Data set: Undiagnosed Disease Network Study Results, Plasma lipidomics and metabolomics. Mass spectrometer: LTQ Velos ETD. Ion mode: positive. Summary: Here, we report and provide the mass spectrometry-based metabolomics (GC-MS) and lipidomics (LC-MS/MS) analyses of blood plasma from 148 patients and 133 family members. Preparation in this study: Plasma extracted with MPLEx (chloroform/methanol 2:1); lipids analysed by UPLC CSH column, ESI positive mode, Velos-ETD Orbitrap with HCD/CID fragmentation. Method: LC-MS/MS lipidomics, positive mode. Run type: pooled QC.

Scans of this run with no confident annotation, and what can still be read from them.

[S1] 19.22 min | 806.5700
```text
146.9822   51 = C2H5NaO4P+
184.0738   5
465.2390   3
601.5204   27
623.5027   100
747.4949   57 = C41H73NaO8P+ loss of C3H9N
806.5692   34 = C44H82NNaO8P+ precursor
```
Likely the lipid PC 36:3 (C44H82NO8P, [M+Na]+).

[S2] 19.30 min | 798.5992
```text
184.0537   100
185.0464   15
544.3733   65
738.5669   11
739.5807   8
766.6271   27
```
Ion formula probably C45H85NO8P+. This scan alone may not settle the call.

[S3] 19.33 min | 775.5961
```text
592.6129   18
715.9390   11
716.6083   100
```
Ion formula probably C42H84N2O8P+.

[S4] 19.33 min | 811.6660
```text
184.0701   44
185.0504   10
186.1176   4
753.6675   100 = C45H90N2O4P+ loss of C2H2O2
```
A weak lead: SM 42:3;O2, C47H91N2O6P, [M+H]+. This scan alone may not settle the call.

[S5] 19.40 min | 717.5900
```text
184.0944   43
575.6662   15
576.5665   100
592.6011   8 = C39H78NO2+
593.6133   7
699.6414   5
```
Likely the lipid PE-Cer 38:1;O2 (C40H81N2O6P, [M+H]+).

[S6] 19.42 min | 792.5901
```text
184.0318   100
651.5713   7 = C44H75O3+
732.5934   35
733.5758   19 = C44H80NO5P+•
```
Ion formula probably C46H83NO7P+.

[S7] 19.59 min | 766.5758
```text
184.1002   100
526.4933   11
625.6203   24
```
Ion formula probably C44H81NO7P+. This scan alone may not settle the call.

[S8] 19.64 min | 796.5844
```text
184.0169   100 = C7H7NO3P+
612.5296   3
613.5385   3
736.5776   23 = C44H81O6P+•
737.5503   26 = C43H78O7P+ loss of C2H5NO
```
Ion formula probably C45H83NO8P+. This scan alone may not settle the call.

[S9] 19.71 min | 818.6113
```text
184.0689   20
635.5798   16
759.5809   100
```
Ion formula probably C48H85NO7P+. This scan alone may not settle the call. Much of the strong signal is not assigned to this ion.

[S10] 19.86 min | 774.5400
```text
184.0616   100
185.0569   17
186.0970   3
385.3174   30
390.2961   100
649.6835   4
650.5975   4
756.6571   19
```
Ion formula probably C45H77NO7P+. This scan alone may not settle the call.

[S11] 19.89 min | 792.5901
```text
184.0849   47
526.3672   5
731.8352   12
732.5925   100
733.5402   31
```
Ion formula probably C46H83NO7P+.

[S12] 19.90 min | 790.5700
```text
146.9823   22 = C2H5NaO4P+
585.5259   18 = C39H69O3+
586.5295   5
607.5085   44
608.5117   12
731.5010   100 = C41H73NaO7P+ loss of C3H9N
732.5048   31
790.5752   15 = C44H82NNaO7P+ precursor
```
C44H82NNaO7P+; most likely C44H82NO7P as [M+Na]+. No structure assigned. Likely class: Glycerophospholipids.

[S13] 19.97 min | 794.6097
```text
184.0766   100 = C12H10NO+
611.5394   17 = C41H71O3+
734.8932   8
735.5822   84
736.5296   6 = C42H75NO7P+ loss of C4H10
```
Ion formula probably C46H85NO7P+. This scan alone may not settle the call.

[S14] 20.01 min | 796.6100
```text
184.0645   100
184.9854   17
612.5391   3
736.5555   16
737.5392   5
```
A weak lead: PC 38:3, C46H86NO8P, [M+H-H2O]+. The selected precursor is its M+2 isotope peak.

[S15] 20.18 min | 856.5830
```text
146.9823   35 = C2H5NaO4P+
513.2394   4
651.5370   19 = C43H71O4+
673.5186   100
674.5250   9
797.5126   16 = C45H75NaO8P+ loss of C3H9N
```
A weak lead: PC 40:6, C48H84NO8P, [M+Na]+.

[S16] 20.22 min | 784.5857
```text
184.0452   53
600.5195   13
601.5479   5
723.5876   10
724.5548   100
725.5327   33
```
Ion formula probably C44H83NO8P+. Much of the strong signal is not assigned to this ion.

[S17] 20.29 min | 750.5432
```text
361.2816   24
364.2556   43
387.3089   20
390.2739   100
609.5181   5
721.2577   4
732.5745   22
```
Composition C43H77NO7P+; not identified further.

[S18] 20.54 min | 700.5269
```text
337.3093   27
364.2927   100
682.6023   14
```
Ion formula probably C39H75NO7P+. This scan alone may not settle the call. Much of the strong signal is not assigned to this ion.

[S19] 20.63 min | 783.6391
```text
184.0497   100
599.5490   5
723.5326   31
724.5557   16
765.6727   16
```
C45H88N2O6P+; most likely C45H87N2O6P as [M+H]+. No structure assigned. This scan alone may not settle the call.

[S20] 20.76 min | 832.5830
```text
146.9822   38 = C2H5NaO4P+
341.3061   8 = C21H41O3+
489.2384   4 = C25H39NaO6P+
627.5363   15
649.5184   100
773.5109   16 = C43H75NaO8P+ loss of C3H9N
832.5843   4 = C46H84NNaO8P+ precursor
```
A weak lead: PC 38:4, C46H84NO8P, [M+Na]+.

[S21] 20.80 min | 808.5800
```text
146.9821   57 = C2H5NaO4P+
184.0738   3
465.2379   3
603.5356   31
625.5173   100
749.5105   64 = C41H75NaO8P+ loss of C3H9N
808.5850   39 = C44H84NNaO8P+ precursor
```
Ion formula probably C44H84NNaO8P+.

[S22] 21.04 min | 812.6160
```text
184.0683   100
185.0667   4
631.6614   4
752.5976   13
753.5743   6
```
Composition C46H87NO8P+; not identified further. Much of the strong signal is not assigned to this ion.

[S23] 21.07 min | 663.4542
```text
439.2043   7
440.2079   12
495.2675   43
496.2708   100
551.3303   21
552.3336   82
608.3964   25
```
[M+H]+ of C42H63O4P, probably Tris(2,4-di-tert-butylphenyl)phosphate, CC(C)(C)c1ccc(OP(=O)(Oc2ccc(C(C)(C)C)cc2C(C)(C)C)Oc2ccc(C(C)(C)C)cc2C(C)(C)C)c(C(C)(C)C)c1.

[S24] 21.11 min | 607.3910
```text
439.2044   24 = C26H32O4P+
495.2672   100 = C30H40O4P+
551.3304   26 = C34H48O4P+ loss of C4H8
```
C38H56O4P+; most likely C38H55O4P as [M+H]+. No structure assigned. Likely class: Organic phosphoric acids and derivatives.
Ranked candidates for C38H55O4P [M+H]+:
0.16 CC(C)(C)c1ccc(OP(=O)(Oc2ccc(C(C)(C)C)cc2C(C)(C)C)Oc2ccc(C(C)(C)C)cc2C(C)(C)C)cc1 (in silico)
0.04 (2-tert-butylphenyl) bis(2,4-ditert-butylphenyl) phosphate, CC(C)(C)c1ccc(OP(=O)(Oc2ccccc2C(C)(C)C)Oc2ccc(C(C)(C)C)cc2C(C)(C)C)c(C(C)(C)C)c1
0.80 something else

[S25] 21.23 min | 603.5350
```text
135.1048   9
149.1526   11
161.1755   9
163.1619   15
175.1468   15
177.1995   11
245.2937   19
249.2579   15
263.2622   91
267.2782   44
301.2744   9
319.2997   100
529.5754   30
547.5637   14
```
Ion formula probably C39H71O4+.

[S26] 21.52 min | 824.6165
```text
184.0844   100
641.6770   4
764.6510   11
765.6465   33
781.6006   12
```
Ion formula probably C47H87NO8P+. This scan alone may not settle the call.

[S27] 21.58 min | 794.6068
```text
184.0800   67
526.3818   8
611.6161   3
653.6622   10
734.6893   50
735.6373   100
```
Composition C44H86NNaO7P+; not identified further. This scan alone may not settle the call.

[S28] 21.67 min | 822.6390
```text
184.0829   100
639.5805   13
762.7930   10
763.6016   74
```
Ion formula probably C48H89NO7P+. This scan alone may not settle the call.

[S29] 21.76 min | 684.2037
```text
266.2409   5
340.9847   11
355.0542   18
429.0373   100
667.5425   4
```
Likely siloxane background ion. This scan alone may not settle the call.
